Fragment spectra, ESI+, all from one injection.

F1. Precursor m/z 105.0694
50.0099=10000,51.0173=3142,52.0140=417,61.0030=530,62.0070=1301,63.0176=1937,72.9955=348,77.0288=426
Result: Ion formula C8H9+; adduct and structure open. Some main peaks are unassigned, so the spectrum may be mixed. It comes off at 2.0 min.

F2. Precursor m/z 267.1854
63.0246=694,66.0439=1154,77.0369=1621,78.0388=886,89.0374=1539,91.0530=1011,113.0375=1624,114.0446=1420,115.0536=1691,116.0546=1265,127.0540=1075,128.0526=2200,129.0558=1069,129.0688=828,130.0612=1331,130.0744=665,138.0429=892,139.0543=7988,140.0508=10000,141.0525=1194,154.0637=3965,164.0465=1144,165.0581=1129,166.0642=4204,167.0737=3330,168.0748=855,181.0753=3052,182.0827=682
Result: Reads as calcium adduct ion (CaC14H29NO+). It comes off at 1.8 min.

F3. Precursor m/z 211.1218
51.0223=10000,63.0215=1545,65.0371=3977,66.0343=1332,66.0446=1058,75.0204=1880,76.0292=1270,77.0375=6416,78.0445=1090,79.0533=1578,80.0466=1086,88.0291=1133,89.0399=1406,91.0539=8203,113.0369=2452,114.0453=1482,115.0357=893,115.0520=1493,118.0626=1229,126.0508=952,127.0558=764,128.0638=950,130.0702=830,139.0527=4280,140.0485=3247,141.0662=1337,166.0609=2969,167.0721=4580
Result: Ion C14H15N2+, likely [M+H]+ of C14H14N2; structure open. It comes off at 1.9 min.
Candidates for C14H14N2 [M+H]+, with the chance of each: N,N-diphenylaziridin-1-amine, c1ccc(N(c2ccccc2)N2CC2)cc1, p=7%; 2-ethenyl-1,1-diphenylhydrazine, C=CNN(c1ccccc1)c1ccccc1, p=5%; none of these, p=88%
Peaks: 140.0485 C10H6N+ (C4H9N lost); 139.0527 C11H7+ (C3H8N2 lost); 113.0369 C9H5+ (C5H10N2 lost); 91.0539 C7H7+; 89.0399 C7H5+; 79.0533 C6H7+; 77.0375 C6H5+; 66.0343 C4H4N+; 65.0371 C5H5+; 63.0215 C5H3+; 51.0223 C4H3+

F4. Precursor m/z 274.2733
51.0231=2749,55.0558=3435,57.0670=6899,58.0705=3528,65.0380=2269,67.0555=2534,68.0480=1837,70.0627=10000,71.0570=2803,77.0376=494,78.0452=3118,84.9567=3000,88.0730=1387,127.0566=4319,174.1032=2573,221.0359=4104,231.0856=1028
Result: Ion C16H36NO2+, likely [M+H]+ of C16H35NO2; structure open. Some main peaks are unassigned, so the spectrum may be mixed. It comes off at 2.0 min.

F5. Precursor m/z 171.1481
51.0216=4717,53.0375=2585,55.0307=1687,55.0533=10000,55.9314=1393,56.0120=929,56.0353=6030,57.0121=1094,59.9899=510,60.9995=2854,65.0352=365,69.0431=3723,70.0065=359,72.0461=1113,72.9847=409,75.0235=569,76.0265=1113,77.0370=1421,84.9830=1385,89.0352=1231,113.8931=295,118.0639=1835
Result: Best ion formula, uncertain: C9H19N2O+. It comes off at 1.6 min.
Peaks: 77.0370 C6H5+ (C3H14N2O lost); 69.0431 C3H5N2+; 56.0120 C2H2NO+; 55.0533 C4H7+; 53.0375 C4H5+; 51.0216 C4H3+

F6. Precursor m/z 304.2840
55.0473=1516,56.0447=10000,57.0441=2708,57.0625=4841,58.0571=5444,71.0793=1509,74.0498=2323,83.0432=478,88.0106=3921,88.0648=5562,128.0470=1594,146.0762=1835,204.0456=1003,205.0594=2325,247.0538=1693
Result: Best ion formula, uncertain: C17H38NO3+. This ion alone may not settle the call. Some main peaks are unassigned, so the spectrum may be mixed. It comes off at 2.1 min.

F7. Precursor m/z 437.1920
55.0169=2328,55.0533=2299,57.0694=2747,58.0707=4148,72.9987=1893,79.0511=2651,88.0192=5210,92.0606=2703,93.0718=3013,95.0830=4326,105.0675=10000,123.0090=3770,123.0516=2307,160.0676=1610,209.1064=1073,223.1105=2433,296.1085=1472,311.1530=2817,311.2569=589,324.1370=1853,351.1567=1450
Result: Best ion formula, uncertain: C24H30NaO6+. A better scan would help confirm this. It comes off at 2.3 min.
Candidates for C24H30O6 [M+Na]+, with the chance of each: Eplerenone, COC(=O)C1CC2=CC(=O)CCC2(C)C23OC2CC2(C)C(CCC24CCC(=O)O4)C13, p=24%; none of these, p=76%
Peaks: 57.0694 C4H9+; 55.0533 C4H7+; 55.0169 C3H3O+

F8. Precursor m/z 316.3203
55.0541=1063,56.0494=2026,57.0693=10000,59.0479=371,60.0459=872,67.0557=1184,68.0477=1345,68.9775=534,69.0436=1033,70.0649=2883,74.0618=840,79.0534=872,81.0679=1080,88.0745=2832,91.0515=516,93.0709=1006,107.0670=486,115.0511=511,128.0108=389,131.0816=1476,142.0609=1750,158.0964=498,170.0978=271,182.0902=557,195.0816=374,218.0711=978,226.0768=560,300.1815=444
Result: Best ion formula, uncertain: C19H42NO2+. It comes off at 2.3 min.
Peaks: 93.0709 C7H9+; 79.0534 C6H7+; 57.0693 C4H9+; 55.0541 C4H7+

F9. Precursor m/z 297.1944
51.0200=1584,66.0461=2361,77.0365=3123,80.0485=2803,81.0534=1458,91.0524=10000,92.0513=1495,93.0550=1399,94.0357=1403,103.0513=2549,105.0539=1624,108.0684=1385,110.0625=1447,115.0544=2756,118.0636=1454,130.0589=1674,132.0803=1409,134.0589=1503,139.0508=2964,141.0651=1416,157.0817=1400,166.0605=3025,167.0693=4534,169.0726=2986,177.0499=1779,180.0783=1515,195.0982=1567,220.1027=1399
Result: Best ion formula, uncertain: C19H25N2O+. A better scan would help confirm this. Some main peaks are unassigned, so the spectrum may be mixed. It comes off at 1.7 min.

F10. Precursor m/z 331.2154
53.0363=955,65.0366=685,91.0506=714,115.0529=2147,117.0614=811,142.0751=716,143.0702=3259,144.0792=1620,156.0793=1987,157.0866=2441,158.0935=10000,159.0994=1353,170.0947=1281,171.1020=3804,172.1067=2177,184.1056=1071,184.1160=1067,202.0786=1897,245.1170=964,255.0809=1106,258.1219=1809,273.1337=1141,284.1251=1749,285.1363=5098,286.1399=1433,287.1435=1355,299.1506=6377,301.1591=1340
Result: Best ion formula, uncertain: C23H27N2+. A better scan would help confirm this. Some main peaks are unassigned, so the spectrum may be mixed. It comes off at 1.8 min.

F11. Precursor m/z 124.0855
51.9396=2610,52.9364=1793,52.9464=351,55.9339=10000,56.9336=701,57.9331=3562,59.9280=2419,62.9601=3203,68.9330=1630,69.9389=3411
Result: Reads as inorganic or metal-containing ion. A better scan would help confirm this. It comes off at 1.5 min.

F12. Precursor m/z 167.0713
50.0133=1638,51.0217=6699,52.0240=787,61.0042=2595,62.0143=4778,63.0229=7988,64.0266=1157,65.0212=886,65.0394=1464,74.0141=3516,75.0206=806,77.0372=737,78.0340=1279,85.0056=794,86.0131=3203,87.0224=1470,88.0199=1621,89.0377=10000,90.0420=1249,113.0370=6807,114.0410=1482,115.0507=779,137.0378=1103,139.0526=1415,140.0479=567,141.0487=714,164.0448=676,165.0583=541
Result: Tentative formulas, best first: C9H11O3+ (score 0.51, explains 55%). If right, neutral C9H10O3, [M+H]+. Under C9H11O3+: peaks explained: 113.0370 C9H5+, 89.0377 C7H5+, 77.0372 C6H5+, 65.0394 C5H5+, 63.0229 C5H3+, 51.0217 C4H3+. It comes off at 1.8 min.

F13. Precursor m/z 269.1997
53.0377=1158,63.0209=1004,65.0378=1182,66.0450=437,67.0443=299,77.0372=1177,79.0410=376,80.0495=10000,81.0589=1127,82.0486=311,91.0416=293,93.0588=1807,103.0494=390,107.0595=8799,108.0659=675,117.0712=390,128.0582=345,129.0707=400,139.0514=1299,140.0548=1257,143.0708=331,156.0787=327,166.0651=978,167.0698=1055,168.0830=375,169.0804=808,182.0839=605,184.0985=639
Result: [M+H]+ of C18H24N2, probably 6PPD, CC(C)CC(C)Nc1ccc(Nc2ccccc2)cc1. It comes off at 1.9 min.
Candidates for C18H24N2 [M+H]+, with the chance of each: 6PPD, CC(C)CC(C)Nc1ccc(Nc2ccccc2)cc1, p=88%; 4-N-hexan-2-yl-1-N-phenylbenzene-1,4-diamine, CCCCC(C)Nc1ccc(Nc2ccccc2)cc1, p=4%; none of these, p=8%
Peaks: 129.0707 C10H9+; 107.0595 C6H7N2+; 80.0495 C5H6N+; 77.0372 C6H5+ phenyl; 65.0378 C5H5+; 53.0377 C4H5+

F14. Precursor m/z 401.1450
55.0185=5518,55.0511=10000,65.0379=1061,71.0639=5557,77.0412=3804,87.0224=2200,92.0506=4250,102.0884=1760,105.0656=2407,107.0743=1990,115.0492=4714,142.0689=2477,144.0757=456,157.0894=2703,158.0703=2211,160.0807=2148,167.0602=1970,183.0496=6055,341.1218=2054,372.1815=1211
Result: Precursor loses C2H4O2 to 341.1218, C12H20O10 to 77.0412. Fragments with one fitting formula: 55.0185 C3H3O+. It comes off at 1.6 min.

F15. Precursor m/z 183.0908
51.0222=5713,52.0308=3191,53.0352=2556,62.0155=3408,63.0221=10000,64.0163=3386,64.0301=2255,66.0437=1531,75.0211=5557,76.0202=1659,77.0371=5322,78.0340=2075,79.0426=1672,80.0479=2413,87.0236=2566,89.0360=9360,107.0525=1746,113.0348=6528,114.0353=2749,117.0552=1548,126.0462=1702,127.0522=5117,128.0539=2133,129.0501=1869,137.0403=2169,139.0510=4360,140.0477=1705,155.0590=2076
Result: Ion C12H11N2+, likely [M+H]+ of C12H10N2; structure open. It comes off at 1.8 min.

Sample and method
Sample origin: Antarctic bacteria
Instrument: Agilent QTOF
Medium: ISP4
Project: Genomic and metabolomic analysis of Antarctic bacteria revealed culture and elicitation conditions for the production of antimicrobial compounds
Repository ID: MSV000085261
